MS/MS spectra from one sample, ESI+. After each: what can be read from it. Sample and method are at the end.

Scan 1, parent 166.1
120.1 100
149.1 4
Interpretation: Ion formula probably C9H12NO2+. A better scan would help confirm this. The spectrum may be mixed. It comes off at 909 s. CE 35.

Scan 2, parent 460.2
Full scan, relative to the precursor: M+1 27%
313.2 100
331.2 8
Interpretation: Reads as multiply charged ion. Another ion of the same compound would help confirm this. (p = 0.90). It comes off at 910 s. CE 35.

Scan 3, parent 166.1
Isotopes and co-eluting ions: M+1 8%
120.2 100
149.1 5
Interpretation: Ion formula probably C9H12NO2+. A better scan would help confirm this. It comes off at 911 s. CE 35.

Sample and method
Study organism: Spinacia oleracea
Instrument: LTQ-FT (Thermo Fisher Scientific)
Run details: cultivar: Kurohaminstarland; treatment: normal film; tissue: leaf
